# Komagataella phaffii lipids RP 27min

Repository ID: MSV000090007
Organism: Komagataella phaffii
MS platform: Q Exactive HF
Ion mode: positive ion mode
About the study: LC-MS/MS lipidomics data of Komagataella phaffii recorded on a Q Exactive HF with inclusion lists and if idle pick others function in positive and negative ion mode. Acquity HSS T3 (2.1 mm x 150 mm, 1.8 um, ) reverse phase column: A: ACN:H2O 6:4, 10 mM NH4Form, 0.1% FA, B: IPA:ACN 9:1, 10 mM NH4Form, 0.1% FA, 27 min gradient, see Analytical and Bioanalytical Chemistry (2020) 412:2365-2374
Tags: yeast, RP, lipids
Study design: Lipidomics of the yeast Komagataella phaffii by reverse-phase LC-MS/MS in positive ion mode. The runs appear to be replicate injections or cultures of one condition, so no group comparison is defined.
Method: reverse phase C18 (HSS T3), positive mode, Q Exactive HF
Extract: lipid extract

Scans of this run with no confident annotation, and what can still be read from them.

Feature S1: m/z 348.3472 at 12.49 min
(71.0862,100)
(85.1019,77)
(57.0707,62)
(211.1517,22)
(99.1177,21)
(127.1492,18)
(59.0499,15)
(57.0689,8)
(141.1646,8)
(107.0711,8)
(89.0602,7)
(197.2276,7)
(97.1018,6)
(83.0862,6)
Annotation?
Likely formula C20H42O3 ([M+NH4]+, ion C20H46NO3+).
Fragment ions: m/z 141.1646 C10H21+; m/z 127.1492 C9H19+; m/z 107.0711 C4H11O3+; m/z 99.1177 C7H15+; m/z 97.1018 C7H13+; m/z 85.1019 C6H13+; m/z 83.0862 C6H11+; m/z 71.0862 C5H11+; m/z 59.0499 C3H7O+; m/z 57.0707 C4H9+

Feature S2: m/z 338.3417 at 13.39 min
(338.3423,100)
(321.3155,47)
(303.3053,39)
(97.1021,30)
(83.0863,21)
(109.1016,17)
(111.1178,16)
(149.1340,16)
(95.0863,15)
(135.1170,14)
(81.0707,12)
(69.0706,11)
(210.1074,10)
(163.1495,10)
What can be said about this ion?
Small ions: 111.1178 C8H15+, 109.1016 C8H13+, 97.1021 C7H13+, 95.0863 C7H11+, 83.0863 C6H11+, 81.0707 C6H9+, 69.0706 C5H9+. No confident formula. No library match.

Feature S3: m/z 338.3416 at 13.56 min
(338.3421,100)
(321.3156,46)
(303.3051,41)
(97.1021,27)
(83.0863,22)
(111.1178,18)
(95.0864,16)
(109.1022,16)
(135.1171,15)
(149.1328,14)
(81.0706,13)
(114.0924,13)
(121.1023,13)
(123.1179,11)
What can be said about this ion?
Small ions: 123.1179 C9H15+, 121.1023 C9H13+, 114.0924 C6H12NO+, 111.1178 C8H15+, 109.1022 C8H13+, 97.1021 C7H13+, 95.0864 C7H11+, 83.0863 C6H11+, 81.0706 C6H9+. No confident formula. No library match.

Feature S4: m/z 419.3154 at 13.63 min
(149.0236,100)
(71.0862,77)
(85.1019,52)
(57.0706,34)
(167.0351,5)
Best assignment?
Small ions: 85.1019 C6H13+, 71.0862 C5H11+, 57.0706 C4H9+. No confident formula. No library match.

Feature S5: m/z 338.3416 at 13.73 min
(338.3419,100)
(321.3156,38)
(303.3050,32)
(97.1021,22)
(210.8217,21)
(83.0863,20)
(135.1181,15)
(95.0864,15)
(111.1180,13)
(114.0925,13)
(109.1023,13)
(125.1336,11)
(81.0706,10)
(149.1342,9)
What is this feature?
Small ions: 135.1181 C10H15+, 125.1336 C9H17+, 114.0925 C6H12NO+, 111.1180 C8H15+, 109.1023 C8H13+, 97.1021 C7H13+, 95.0864 C7H11+, 83.0863 C6H11+, 81.0706 C6H9+. No confident formula. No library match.

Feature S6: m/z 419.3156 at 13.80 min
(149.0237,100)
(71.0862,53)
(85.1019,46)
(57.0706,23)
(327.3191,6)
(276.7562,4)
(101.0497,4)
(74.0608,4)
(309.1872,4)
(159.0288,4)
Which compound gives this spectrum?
Ion formula probably C26H43O4+. The call may need more than this one scan.
Fragment ions: m/z 85.1019 C6H13+; m/z 71.0862 C5H11+; m/z 57.0706 C4H9+

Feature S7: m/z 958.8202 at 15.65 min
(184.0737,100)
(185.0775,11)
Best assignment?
Ion formula probably C56H113NO8P+. Likely class: Glycerophospholipids.
Fragment ions: m/z 184.0737 C9H12O4+•

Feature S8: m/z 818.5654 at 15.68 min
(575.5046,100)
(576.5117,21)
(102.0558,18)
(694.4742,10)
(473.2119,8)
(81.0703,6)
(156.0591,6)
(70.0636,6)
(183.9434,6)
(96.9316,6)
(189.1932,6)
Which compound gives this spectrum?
Small ions: 102.0558 C4H8NO2+, 81.0703 C6H9+. No confident formula. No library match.

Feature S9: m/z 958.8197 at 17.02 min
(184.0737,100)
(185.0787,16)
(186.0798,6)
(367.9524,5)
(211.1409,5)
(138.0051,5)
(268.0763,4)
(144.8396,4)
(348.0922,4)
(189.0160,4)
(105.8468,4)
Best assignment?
Ion formula probably C56H113NO8P+.
Fragment ions: m/z 268.0763 C12H15NO4P+; m/z 184.0737 C9H12O4+•

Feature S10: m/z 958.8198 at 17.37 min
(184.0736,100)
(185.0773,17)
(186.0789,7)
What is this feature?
Ion formula probably C56H113NO8P+.

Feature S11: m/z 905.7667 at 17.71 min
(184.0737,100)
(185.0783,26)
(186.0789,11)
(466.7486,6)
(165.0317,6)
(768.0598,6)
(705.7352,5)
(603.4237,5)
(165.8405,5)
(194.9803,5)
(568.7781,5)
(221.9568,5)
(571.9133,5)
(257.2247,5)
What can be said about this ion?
Tentatively the lipid PC 43:0 (C51H102NO8P, [M+NH4]+).
Fragment ions: m/z 257.2247 C14H29N2O2+; m/z 184.0737 C9H12O4+•

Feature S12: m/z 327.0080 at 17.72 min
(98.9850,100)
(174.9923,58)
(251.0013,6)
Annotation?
Ion formula probably C9H19Cl3O4P+.
Ranked candidates for C9H18Cl3O4P [M+H]+: Tris(2-chloropropyl) phosphate, CC(Cl)COP(=O)(OCC(C)Cl)OCC(C)Cl: 19%; Tris(1-chloro-2-propyl)phosphate, CC(CCl)OP(=O)(OC(C)CCl)OC(C)CCl: 17%; bis(1-chloropropan-2-yl) 2-chloropropyl phosphate, CC(Cl)COP(=O)(OC(C)CCl)OC(C)CCl: 6%; 1-chloropropan-2-yl bis(2-chloropropyl) phosphate, CC(Cl)COP(=O)(OCC(C)Cl)OC(C)CCl: 4%; Tris(3-chloropropyl) phosphate, O=P(OCCCCl)(OCCCCl)OCCCCl: 4%; other: 50%

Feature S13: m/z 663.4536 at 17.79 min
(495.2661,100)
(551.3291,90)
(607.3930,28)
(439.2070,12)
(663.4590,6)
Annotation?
The ion is C42H64O4P+. This scan alone may not settle the call.

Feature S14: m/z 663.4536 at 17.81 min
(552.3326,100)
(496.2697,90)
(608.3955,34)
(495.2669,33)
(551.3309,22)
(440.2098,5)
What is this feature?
[M+H]+ of C42H63O4P, probably Tris(2,4-di-tert-butylphenyl)phosphate, CC(C)(C)c1ccc(OP(=O)(Oc2ccc(C(C)(C)C)cc2C(C)(C)C)Oc2ccc(C(C)(C)C)cc2C(C)(C)C)c(C(C)(C)C)c1.

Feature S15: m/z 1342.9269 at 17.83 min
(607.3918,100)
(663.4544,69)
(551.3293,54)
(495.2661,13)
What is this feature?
The ion is C84H130NO8P2+. This ion alone may not settle the call. Some main peaks are unassigned, so the spectrum may be mixed.

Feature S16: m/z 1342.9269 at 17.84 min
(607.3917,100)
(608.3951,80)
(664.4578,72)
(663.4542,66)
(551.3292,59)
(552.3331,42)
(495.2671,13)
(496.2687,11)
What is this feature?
The ion is C84H130NO8P2+. This ion alone may not settle the call. Some main peaks are unassigned, so the spectrum may be mixed.

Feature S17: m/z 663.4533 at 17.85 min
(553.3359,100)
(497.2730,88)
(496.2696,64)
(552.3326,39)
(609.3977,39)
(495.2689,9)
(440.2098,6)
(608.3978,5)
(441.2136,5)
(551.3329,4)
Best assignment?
The ion is C42H64O4P+. This scan alone may not settle the call. Some main peaks are unassigned, so the spectrum may be mixed.

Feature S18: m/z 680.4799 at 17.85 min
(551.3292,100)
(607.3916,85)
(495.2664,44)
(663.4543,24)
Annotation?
Ion formula probably C42H67NO4P+. This ion alone may not settle the call.

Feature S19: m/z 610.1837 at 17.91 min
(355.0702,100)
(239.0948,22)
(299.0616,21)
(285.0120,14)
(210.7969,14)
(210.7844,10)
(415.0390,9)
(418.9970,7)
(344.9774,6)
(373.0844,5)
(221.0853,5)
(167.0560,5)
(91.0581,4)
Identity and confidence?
Reads as siloxane background ion.

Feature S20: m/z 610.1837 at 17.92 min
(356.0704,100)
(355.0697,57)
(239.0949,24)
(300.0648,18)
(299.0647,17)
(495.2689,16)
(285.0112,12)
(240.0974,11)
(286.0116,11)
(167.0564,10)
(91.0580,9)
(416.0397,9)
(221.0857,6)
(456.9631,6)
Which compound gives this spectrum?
Reads as siloxane background ion.

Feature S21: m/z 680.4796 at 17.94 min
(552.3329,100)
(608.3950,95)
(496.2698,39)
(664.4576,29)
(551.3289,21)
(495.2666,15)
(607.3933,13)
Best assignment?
Ion formula probably C42H67NO4P+. This ion alone may not settle the call.

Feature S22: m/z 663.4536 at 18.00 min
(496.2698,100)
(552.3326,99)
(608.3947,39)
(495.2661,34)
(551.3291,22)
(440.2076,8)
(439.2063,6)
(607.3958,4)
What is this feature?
[M+H]+ of C42H63O4P, probably Tris(2,4-di-tert-butylphenyl)phosphate, CC(C)(C)c1ccc(OP(=O)(Oc2ccc(C(C)(C)C)cc2C(C)(C)C)Oc2ccc(C(C)(C)C)cc2C(C)(C)C)c(C(C)(C)C)c1.

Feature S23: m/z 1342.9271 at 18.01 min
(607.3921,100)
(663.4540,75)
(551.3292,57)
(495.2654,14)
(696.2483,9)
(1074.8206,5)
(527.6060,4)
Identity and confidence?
The ion is C84H130NO8P2+. This ion alone may not settle the call. Some main peaks are unassigned, so the spectrum may be mixed.

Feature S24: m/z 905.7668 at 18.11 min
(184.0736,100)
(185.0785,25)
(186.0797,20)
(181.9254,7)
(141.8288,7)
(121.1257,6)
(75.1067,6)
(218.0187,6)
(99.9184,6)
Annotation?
Ion formula probably C51H106N2O8P+.

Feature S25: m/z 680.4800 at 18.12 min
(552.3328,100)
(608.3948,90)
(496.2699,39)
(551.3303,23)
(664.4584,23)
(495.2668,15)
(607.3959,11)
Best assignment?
Ion formula probably C42H67NO4P+.

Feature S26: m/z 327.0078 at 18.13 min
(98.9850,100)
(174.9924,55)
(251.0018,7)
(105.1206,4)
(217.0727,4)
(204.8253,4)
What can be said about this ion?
Ion formula probably C9H19Cl3O4P+. The call may need more than this one scan.

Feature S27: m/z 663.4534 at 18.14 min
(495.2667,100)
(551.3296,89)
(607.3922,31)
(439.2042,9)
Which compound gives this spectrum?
The ion is C42H64O4P+. This scan alone may not settle the call.

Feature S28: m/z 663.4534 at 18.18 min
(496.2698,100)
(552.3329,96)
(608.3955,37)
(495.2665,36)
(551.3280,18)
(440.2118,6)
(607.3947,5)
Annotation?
[M+H]+ of C42H63O4P, probably Tris(2,4-di-tert-butylphenyl)phosphate, CC(C)(C)c1ccc(OP(=O)(Oc2ccc(C(C)(C)C)cc2C(C)(C)C)Oc2ccc(C(C)(C)C)cc2C(C)(C)C)c(C(C)(C)C)c1.

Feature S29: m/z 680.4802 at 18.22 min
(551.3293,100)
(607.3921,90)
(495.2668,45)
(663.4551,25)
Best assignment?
Ion formula probably C42H67NO4P+. This scan alone may not settle the call.
